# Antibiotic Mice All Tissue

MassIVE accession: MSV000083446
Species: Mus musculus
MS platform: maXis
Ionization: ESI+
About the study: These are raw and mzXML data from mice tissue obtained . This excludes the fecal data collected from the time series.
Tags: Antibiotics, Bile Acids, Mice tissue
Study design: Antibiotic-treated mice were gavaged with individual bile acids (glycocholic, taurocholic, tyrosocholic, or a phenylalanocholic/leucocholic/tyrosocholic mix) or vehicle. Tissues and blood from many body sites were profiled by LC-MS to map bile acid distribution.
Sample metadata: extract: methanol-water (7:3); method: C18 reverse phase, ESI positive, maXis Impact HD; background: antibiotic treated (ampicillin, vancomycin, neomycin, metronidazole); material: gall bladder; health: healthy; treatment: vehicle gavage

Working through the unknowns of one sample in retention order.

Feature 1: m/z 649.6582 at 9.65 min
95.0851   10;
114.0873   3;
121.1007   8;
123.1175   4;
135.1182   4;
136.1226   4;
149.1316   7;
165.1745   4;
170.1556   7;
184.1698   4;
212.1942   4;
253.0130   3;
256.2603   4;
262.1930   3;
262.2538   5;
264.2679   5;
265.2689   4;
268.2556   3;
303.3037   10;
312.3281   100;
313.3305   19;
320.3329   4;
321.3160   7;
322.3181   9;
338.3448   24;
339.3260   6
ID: Low-mass fragments fit 149.1316 C11H17+, 121.1007 C9H13+, 95.0851 C7H11+.

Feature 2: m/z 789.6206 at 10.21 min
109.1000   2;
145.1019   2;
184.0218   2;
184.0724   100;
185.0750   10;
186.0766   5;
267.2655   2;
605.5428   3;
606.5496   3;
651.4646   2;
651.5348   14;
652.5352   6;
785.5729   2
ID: Likely the lipid PC 36:1 (C44H86NO8P, [M+H]+). What was isolated is the M+1 isotope of that ion. Confidence 0.73.

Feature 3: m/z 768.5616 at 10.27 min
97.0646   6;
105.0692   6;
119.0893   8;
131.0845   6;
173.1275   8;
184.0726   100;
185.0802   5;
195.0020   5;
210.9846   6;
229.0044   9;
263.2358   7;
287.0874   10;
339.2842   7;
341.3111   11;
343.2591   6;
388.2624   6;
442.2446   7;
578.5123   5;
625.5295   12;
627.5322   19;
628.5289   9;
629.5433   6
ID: Low-mass fragments fit 131.0845 C10H11+, 105.0692 C8H9+, 97.0646 C6H9O+.

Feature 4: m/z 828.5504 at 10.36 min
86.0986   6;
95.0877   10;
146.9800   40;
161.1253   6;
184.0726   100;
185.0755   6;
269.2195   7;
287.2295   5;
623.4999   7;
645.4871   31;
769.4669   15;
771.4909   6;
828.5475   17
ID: Ion formula probably C46H80NNaO8P+. Confidence 0.89.
Assigned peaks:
- 828.5475 = C46H80NNaO8P+ (precursor)
- 771.4909 = C43H73NaO8P+ loss of C3H7N
- 645.4871 = C43H65O4+

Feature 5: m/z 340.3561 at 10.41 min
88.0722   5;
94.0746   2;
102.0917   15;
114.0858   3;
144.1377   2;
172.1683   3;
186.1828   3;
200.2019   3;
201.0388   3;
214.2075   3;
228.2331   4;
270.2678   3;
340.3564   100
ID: Ion formula probably C22H46NO+.

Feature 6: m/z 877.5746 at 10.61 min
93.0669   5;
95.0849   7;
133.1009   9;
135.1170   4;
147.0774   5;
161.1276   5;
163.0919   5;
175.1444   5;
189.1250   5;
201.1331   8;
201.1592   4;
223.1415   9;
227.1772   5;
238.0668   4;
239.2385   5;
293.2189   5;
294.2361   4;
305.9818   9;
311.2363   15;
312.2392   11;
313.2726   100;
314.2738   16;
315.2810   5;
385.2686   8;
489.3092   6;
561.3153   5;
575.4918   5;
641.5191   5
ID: Low-mass fragments fit 133.1009 C10H13+, 95.0849 C7H11+.

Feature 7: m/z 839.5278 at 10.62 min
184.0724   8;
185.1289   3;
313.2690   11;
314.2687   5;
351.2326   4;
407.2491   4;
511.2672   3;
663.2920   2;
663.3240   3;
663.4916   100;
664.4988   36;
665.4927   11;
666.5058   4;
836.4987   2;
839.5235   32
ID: Ion formula probably C47H76NaO11+. Confidence 0.51.
Chance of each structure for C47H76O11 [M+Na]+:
- CCC=CCC=CCC=CCC=CCC=CCC=CCCC(=O)OC(COC(=O)CCCCCCCCCCCCCCC)COC1OC(C(=O)O)C(O)C(O)C1O (in silico) 10%
- CCC=CCC=CCC=CCC=CCC=CCC=CCCC(=O)OCC(COC1OC(C(=O)O)C(O)C(O)C1O)OC(=O)CCCCCCCCCCCCCCC 4%
- not listed 86%
Assigned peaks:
- 839.5235 = C47H76NaO11+ (precursor)
- 664.4988 = C41H69NaO5+•
- 663.4916 = C41H68NaO5+

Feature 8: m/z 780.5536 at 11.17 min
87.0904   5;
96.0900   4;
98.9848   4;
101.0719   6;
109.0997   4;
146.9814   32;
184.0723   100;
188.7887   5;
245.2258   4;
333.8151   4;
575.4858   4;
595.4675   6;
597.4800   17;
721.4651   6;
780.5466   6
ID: Ion formula probably C42H80NNaO8P+. Class: Glycerophospholipids. Confidence 0.62.
Assigned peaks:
- 780.5466 = C42H80NNaO8P+ (precursor)
- 245.2258 = C18H29+
- 146.9814 = C2H5NaO4P+

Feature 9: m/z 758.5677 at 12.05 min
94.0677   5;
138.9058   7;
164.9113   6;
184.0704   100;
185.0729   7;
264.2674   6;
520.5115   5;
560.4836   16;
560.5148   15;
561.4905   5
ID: Ion formula probably C42H81NO8P+.

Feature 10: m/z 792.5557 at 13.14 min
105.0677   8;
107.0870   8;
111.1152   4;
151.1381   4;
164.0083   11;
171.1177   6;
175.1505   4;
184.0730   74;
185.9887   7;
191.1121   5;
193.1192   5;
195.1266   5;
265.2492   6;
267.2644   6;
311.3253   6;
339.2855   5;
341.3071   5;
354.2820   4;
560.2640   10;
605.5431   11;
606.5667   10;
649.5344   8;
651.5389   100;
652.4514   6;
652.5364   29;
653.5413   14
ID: Ion formula probably C45H79NO8P+. A better scan would help confirm this.
